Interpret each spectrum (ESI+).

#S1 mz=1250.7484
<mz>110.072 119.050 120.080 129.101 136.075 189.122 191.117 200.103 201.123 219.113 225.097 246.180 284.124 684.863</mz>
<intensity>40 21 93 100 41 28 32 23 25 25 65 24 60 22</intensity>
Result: No confident formula. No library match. Observed at 399 s.

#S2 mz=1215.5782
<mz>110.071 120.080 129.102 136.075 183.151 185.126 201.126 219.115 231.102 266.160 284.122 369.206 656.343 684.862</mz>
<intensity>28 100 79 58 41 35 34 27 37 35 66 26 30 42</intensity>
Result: No confident formula. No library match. Observed at 399 s.

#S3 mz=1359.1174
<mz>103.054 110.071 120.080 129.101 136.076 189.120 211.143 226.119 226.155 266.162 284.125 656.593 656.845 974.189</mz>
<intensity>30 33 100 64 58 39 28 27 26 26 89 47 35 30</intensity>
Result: By mass alone: 103.054 C8H7+. No confident formula. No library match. Observed at 400 s.

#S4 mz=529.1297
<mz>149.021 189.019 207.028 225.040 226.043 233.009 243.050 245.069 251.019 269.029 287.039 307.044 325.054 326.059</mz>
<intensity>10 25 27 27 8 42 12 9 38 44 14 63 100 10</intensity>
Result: Ranked ion formulas (unconfirmed): C21H25N2O14+, score 0.29. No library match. Observed at 409 s.

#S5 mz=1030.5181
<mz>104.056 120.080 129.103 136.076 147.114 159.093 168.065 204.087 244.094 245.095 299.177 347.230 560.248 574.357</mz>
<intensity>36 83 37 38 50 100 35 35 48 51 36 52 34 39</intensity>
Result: No confident formula. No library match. Observed at 417 s.

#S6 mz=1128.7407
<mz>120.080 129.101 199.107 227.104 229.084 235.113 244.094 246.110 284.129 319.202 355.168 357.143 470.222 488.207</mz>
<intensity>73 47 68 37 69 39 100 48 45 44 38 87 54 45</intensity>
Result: No confident formula. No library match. Observed at 420 s.

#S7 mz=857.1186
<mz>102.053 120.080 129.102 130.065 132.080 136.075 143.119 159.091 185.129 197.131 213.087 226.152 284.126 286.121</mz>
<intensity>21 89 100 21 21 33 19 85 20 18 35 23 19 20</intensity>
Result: By mass alone: 130.065 C9H8N+. Often a marker: 130.065 (indole methylene); isomers are possible. No confident formula. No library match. Observed at 421 s.

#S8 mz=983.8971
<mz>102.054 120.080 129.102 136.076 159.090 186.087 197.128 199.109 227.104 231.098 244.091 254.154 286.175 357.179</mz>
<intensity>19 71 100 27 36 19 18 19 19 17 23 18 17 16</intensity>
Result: By mass alone: 136.076 C8H10NO+, 102.054 C4H8NO2+. Often a marker: 136.076 (tyrosine immonium); isomers are possible. No confident formula. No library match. Observed at 423 s.

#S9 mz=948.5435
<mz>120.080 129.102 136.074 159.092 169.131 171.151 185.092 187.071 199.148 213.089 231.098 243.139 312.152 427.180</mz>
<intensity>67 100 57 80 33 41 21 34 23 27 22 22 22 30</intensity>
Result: No confident formula. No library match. Observed at 424 s.

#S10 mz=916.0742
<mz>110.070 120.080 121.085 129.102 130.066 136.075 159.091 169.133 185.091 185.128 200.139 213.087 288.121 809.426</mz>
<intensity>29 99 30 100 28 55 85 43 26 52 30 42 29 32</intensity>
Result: No confident formula. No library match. Observed at 425 s.

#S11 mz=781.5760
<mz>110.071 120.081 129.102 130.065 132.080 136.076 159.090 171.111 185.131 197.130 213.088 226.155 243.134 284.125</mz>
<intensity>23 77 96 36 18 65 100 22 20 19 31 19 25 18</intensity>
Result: By mass alone: 136.076 C8H10NO+, 132.080 C9H10N+, 130.065 C9H8N+. Often a marker: 136.076 (tyrosine immonium), 130.065 (indole methylene); isomers are possible. No confident formula. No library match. Observed at 427 s.

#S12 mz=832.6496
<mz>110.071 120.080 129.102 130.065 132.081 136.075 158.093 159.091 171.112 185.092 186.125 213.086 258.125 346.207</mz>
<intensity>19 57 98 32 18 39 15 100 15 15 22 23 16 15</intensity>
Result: By mass alone: 132.081 C9H10N+, 130.065 C9H8N+. Often a marker: 130.065 (indole methylene); isomers are possible. No confident formula. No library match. Observed at 427 s.

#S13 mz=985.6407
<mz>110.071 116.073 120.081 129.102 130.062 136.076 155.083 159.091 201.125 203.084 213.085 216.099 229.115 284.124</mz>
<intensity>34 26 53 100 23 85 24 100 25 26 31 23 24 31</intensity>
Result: By mass alone: 159.091 C10H11N2+, 110.071 C5H8N3+. Often a marker: 159.091 (tryptophan immonium), 110.071 (histidine immonium); isomers are possible. No confident formula. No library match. Observed at 428 s.

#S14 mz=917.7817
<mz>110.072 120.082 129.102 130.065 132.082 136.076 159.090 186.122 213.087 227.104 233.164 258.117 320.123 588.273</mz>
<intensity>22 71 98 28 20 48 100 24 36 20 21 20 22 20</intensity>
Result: By mass alone: 130.065 C9H8N+. Often a marker: 130.065 (indole methylene); isomers are possible. No confident formula. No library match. Observed at 428 s.

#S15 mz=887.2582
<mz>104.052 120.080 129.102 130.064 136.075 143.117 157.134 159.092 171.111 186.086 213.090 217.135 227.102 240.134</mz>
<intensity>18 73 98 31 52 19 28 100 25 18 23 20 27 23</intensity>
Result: No confident formula. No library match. Observed at 431 s.

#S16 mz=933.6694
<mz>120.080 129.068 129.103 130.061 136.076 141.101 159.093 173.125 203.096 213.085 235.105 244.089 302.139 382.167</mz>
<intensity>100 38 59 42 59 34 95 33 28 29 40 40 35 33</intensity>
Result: By mass alone: 136.076 C8H10NO+. Often a marker: 136.076 (tyrosine immonium); isomers are possible. No confident formula. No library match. Observed at 432 s.

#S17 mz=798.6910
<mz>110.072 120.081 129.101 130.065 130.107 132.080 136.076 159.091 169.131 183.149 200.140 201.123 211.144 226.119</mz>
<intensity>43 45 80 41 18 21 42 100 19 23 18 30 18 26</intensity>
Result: By mass alone: 159.091 C10H11N2+, 136.076 C8H10NO+, 132.080 C9H10N+, 130.065 C9H8N+. Often a marker: 159.091 (tryptophan immonium), 136.076 (tyrosine immonium), 130.065 (indole methylene); isomers are possible. No confident formula. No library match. Observed at 438 s.

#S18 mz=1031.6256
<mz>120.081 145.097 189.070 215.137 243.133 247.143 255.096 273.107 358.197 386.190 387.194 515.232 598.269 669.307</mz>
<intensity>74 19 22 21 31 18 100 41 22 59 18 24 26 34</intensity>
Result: No confident formula. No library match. Observed at 470 s.

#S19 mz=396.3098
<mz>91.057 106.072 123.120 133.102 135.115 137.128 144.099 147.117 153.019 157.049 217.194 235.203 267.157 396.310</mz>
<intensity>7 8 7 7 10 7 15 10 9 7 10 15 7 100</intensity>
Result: Ion formula probably C23H42NO4+. Observed at 491 s.

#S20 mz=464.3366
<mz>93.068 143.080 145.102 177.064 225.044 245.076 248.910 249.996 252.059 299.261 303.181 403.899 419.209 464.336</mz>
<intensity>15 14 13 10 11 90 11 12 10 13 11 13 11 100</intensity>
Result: Ion formula probably C27H46NO5+. Observed at 495 s.

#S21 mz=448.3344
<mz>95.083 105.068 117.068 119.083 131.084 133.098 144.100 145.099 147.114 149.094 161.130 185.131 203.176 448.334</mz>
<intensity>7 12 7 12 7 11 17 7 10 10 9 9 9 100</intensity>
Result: No confident formula. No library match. Observed at 536 s.

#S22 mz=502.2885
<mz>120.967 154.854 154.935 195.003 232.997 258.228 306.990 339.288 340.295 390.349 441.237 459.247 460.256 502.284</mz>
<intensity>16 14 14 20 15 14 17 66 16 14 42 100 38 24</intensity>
<annotation>"" "" "" "C3H9NaO6P+" "" "" "" "" "" "" "C21H39NaO6P+ (C2H7NO lost)" "C21H41NaO7P+ (C2H5N lost)" "" "precursor"</annotation>
Result: Probably LPE 18:1, C23H46NO7P, as [M+Na]+. Estimated probability 0.76. Observed at 543 s.

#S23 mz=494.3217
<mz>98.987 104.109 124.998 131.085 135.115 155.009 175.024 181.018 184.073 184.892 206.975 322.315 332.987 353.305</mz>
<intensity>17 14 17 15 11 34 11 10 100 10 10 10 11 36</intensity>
<annotation>"" "" "C2H6O4P+" "C10H11+" "" "C3H8O5P+" "" "" "C5H15NO4P+" "" "" "" "" "C22H41O3+"</annotation>
Result: Ion formula probably C24H49NO7P+. Estimated probability 0.55. Observed at 553 s.

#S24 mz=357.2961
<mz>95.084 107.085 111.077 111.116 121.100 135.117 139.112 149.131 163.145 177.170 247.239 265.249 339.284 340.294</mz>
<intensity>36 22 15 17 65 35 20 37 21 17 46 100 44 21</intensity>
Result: Mass differences fit H2O to 339.284. By mass alone: 139.112 C9H15O+, 135.117 C10H15+, 111.116 C8H15+, 107.085 C8H11+. No confident formula. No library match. Observed at 640 s.

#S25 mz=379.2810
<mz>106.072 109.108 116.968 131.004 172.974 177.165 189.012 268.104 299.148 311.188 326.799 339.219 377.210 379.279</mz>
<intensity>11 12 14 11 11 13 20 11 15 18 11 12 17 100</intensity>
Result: Ion formula C21H40NaO4+; adduct and structure open. Another ion of the same compound would help confirm this. Much of the strong signal is not assigned to this ion. Observed at 645 s.

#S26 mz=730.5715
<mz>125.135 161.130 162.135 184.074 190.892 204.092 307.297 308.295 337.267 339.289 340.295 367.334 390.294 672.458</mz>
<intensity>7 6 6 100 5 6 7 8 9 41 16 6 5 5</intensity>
<annotation>"" "" "" "" "" "" "C21H39O+" "C20H38NO+" "" "C21H39O3+" "" "C27H43+" "" ""</annotation>
Result: Ion formula probably C41H81NO7P+. Estimated probability 0.79. Observed at 757 s.

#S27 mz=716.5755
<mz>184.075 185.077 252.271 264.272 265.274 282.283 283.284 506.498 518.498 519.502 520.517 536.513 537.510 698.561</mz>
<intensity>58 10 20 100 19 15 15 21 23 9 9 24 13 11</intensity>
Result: Mass differences fit H2O to 698.561, C6H12O6 to 536.513. No confident formula. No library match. Observed at 759 s.

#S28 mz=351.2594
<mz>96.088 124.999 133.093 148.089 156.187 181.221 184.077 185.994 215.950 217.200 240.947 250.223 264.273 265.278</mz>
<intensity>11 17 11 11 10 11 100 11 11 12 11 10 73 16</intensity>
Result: No confident formula. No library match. Observed at 761 s.

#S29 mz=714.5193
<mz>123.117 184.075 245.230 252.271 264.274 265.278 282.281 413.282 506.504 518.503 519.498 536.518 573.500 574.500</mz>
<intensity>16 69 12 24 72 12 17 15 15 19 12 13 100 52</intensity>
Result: Mass differences fit C2H8NO4P to 573.500. By mass alone: 123.117 C9H15+. No confident formula. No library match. Observed at 766 s.

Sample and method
Source: Homo sapiens
Acquired on: maXis
Sample: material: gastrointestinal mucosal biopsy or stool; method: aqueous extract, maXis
Dataset: Human dataset
MassIVE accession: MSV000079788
